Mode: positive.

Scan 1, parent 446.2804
main peaks (over 15%): [446.2807 [C27H41ClNO2+ (precursor)],354.2184 [C20H33ClNO2+],91.0540 [C7H7+]]
other peaks (up to 15%): [267.1497 [C16H24ClO+],116.1067,334.1547]
Annotation: [M]+ of C27H41ClNO2; best candidate, uncertain: Strepthonium A, CC(C)(C)CC(C)(C)c1ccc(OCCOCC[N+](C)(C)Cc2ccccc2)c(Cl)c1. Observed at 314 s.
Possible structures for C27H41ClNO2 [M]+ (probability): Strepthonium A, CC(C)(C)CC(C)(C)c1ccc(OCCOCC[N+](C)(C)Cc2ccccc2)c(Cl)c1: 0.65; not listed: 0.35

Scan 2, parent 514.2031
main peaks (over 15%): [514.2013 [C25H33NNaO9+ (precursor)],91.0539 [C7H7+],386.1635,478.2256]
other peaks (up to 15%): [135.1036 [C9H13N+•],422.1389 [C18H25NNaO9+],134.0958 [C9H12N+],316.0851,116.1065 [C6H14NO+],330.1007,125.0147,352.2025,115.0987,169.0646,317.0928,84.0806,114.0910,408.1474,88.0755,299.0952,409.1553,168.0567,86.0599,441.1443,350.1871,282.1242,335.0736]
Annotation: Ion formula probably C25H33NNaO9+. This ion alone may not settle the call. Observed at 315 s.

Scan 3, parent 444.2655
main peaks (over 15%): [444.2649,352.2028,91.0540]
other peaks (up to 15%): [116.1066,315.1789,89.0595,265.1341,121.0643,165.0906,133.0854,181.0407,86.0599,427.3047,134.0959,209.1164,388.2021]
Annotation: Small ions: 91.0540 C7H7+. Often a marker: 91.0540 (benzyl or tropylium); isomers are possible. Ranked ion formulas (unconfirmed): C26H39NO3P+ (91% of fragment height). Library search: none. Observed at 316 s.

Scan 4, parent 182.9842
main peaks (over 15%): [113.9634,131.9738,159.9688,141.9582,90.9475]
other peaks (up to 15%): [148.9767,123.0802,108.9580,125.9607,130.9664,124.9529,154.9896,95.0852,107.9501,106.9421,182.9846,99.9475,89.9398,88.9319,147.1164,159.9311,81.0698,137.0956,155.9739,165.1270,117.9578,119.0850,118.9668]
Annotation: Reads as inorganic or metal-containing ion. Observed at 317 s.

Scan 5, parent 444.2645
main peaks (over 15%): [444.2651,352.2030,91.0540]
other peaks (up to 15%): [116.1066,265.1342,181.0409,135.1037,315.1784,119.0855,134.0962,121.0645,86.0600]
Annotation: Small ions: 91.0540 C7H7+. Often a marker: 91.0540 (benzyl or tropylium); isomers are possible. Ranked ion formulas (unconfirmed): C26H39NO3P+ (95% of fragment height). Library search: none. Observed at 317 s.

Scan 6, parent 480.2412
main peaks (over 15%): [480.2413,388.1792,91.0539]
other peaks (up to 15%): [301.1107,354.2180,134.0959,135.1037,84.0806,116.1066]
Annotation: Ranked ion formulas (unconfirmed): C21H38NO11+ (95% of fragment height). Assuming C21H38NO11+: fragment formulas: 388.1792 C14H30NO11+, 301.1107 C10H21O10+, 91.0539 C7H7+. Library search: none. Observed at 318 s.

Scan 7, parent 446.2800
main peaks (over 15%): [446.2806 [C27H41ClNO2+ (precursor)],354.2184 [C20H33ClNO2+],91.0539 [C7H7+]]
other peaks (up to 15%): [267.1497 [C16H24ClO+],334.1550,116.1065]
Annotation: [M]+ of C27H41ClNO2; best candidate, uncertain: Strepthonium A, CC(C)(C)CC(C)(C)c1ccc(OCCOCC[N+](C)(C)Cc2ccccc2)c(Cl)c1. Class: Benzene and substituted derivatives. Observed at 320 s.
Possible structures for C27H41ClNO2 [M]+ (probability): Strepthonium A, CC(C)(C)CC(C)(C)c1ccc(OCCOCC[N+](C)(C)Cc2ccccc2)c(Cl)c1: 0.65; not listed: 0.35

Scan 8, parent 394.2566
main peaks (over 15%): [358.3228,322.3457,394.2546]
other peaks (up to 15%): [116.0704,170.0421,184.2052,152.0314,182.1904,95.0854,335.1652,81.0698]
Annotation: Ion formula probably C22H36NO5+. A better scan would help confirm this. Much of the strong signal is not assigned to this ion. Observed at 322 s.

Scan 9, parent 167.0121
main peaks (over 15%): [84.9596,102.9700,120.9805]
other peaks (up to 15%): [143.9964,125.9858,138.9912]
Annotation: Reads as inorganic or metal-containing ion. Observed at 325 s.

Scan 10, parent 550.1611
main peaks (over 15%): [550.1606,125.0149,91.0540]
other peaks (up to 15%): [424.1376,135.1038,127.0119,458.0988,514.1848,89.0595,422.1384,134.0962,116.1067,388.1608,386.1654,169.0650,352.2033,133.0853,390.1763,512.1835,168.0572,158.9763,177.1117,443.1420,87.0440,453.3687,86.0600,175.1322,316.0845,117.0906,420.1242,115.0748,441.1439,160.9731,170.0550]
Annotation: Precursor loses HCl to 514.1848. Small ions: 134.0962 C9H12N+, 116.1067 C6H14NO+, 91.0540 C7H7+, 89.0595 C4H9O2+, 87.0440 C4H7O2+. Often a marker: 91.0540 (benzyl or tropylium), 89.0595 (polyethylene glycol unit); isomers are possible. Formula: undetermined. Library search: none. Observed at 325 s.

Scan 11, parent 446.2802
main peaks (over 15%): [446.2808 [C27H41ClNO2+ (precursor)],354.2185 [C20H33ClNO2+],91.0540 [C7H7+]]
other peaks (up to 15%): [267.1500 [C16H24ClO+],116.1067,334.1551]
Annotation: [M]+ of C27H41ClNO2; best candidate, uncertain: Strepthonium A, CC(C)(C)CC(C)(C)c1ccc(OCCOCC[N+](C)(C)Cc2ccccc2)c(Cl)c1. Class: Benzene and substituted derivatives. Observed at 326 s.
Possible structures for C27H41ClNO2 [M]+ (probability): Strepthonium A, CC(C)(C)CC(C)(C)c1ccc(OCCOCC[N+](C)(C)Cc2ccccc2)c(Cl)c1: 0.65; not listed: 0.35

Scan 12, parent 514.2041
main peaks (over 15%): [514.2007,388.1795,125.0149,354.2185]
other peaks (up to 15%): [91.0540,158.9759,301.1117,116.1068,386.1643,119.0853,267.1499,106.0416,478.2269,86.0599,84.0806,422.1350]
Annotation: Small ions: 91.0540 C7H7+. Ranked ion formulas (unconfirmed): C20H37NO12P+ (95% of fragment height). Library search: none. Observed at 331 s.

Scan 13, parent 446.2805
main peaks (over 15%): [446.2809 [C27H41ClNO2+ (precursor)],354.2186 [C20H33ClNO2+],91.0540 [C7H7+]]
other peaks (up to 15%): [267.1502 [C16H24ClO+],116.1065,334.1544]
Annotation: [M]+ of C27H41ClNO2; best candidate, uncertain: Strepthonium A, CC(C)(C)CC(C)(C)c1ccc(OCCOCC[N+](C)(C)Cc2ccccc2)c(Cl)c1. Class: Benzene and substituted derivatives. Observed at 332 s.
Possible structures for C27H41ClNO2 [M]+ (probability): Strepthonium A, CC(C)(C)CC(C)(C)c1ccc(OCCOCC[N+](C)(C)Cc2ccccc2)c(Cl)c1: 0.65; not listed: 0.35

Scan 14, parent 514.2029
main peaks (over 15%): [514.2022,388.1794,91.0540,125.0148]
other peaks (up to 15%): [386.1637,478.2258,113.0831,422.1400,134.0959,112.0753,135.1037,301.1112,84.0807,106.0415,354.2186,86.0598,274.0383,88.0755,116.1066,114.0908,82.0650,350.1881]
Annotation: Precursor loses HCl to 478.2258. Small ions: 134.0959 C9H12N+, 91.0540 C7H7+. Often a marker: 91.0540 (benzyl or tropylium); isomers are possible. Formula: undetermined. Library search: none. Observed at 333 s.

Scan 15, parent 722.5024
main peaks (over 15%): [89.0595 [C4H9O2+],133.0855 [C6H13O3+],291.2307 [C19H31O2+],87.0439 [C4H7O2+],247.2049 [C17H27O+],121.0645 [C8H9O+],177.1118 [C8H17O4+],85.1011 [C6H13+]]
other peaks (up to 15%): [147.0800 [C10H11O+],149.0957 [C10H13O+],165.0907 [C10H13O2+],131.0700 [C6H11O3+],135.0800 [C9H11O+],163.1114 [C11H15O+],175.0960 [C8H15O4+],335.2573 [C21H35O3+],705.4767 [C37H69O12+],722.5045 [C37H72NO12+ (precursor)],191.1062,91.0539,209.1164,193.1220,273.2201,447.3449,235.1324,221.1373,107.0701,93.0697,167.1060,117.0909,119.0488,289.2512,211.1328,175.1115,255.1584,317.2464]
Annotation: [M+NH4]+ of C37H68O12; a weak lead is CCCCCCCCCc1ccc(OCCOCCOCCOCCOCCOCCOCCOCCOCCOCCOCCO)cc1 or something close to it. Class: Phenol ethers. Observed at 335 s.
Possible structures for C37H68O12 [M+NH4]+ (probability): CCCCCCCCCc1ccc(OCCOCCOCCOCCOCCOCCOCCOCCOCCOCCOCCO)cc1: 0.37; CCCCCCC(C)(C)c1ccc(OCCOCCOCCOCCOCCOCCOCCOCCOCCOCCOCCO)cc1: 0.11; CCC(C)CCC(CC)c1ccc(OCCOCCOCCOCCOCCOCCOCCOCCOCCOCCOCCO)cc1: 0.06; not listed: 0.46

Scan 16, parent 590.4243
main peaks (over 15%): [89.0595,133.0855,121.0644 [C8H9O+],291.2306 [C19H31O2+],165.0906 [C10H13O2+],177.1117,247.2048 [C17H27O+],147.0800 [C10H11O+]]
other peaks (up to 15%): [135.0800 [C9H11O+],85.1010 [C6H13+],573.3981 [C31H57O9+],149.0956 [C10H13O+],87.0439 [C4H7O2+],163.1112 [C11H15O+],447.2578 [C22H39O9+],209.1166 [C12H17O3+],335.2572,91.0539 [C7H7+],93.0696 [C7H9+],131.0699 [C6H11O3+],119.0487 [C8H7O+],191.1060,221.1378,193.1214,119.0854,235.1324,107.0697,273.2209,447.3442,590.4205 [C31H60NO9+ (precursor)],167.1063,359.2054,107.0852,255.1582,107.0487,175.0957]
Annotation: [M+NH4]+ of C31H56O9; a weak lead is CCCCCCCCCc1ccc(OCCOCCOCCOCCOCCOCCOCCOCCO)cc1 or something close to it. Class: Phenol ethers. Observed at 342 s.
Possible structures for C31H56O9 [M+NH4]+ (probability): CCCCCCCCCc1ccc(OCCOCCOCCOCCOCCOCCOCCOCCO)cc1: 0.30; CCCCCCC(C)(C)c1ccc(OCCOCCOCCOCCOCCOCCOCCOCCO)cc1: 0.20; not listed: 0.50

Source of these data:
Organism: Homo sapiens
MS platform: Q Exactive
Run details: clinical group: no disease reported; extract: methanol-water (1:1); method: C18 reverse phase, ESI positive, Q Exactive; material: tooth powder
Study: phase2 1000 teeth
MassIVE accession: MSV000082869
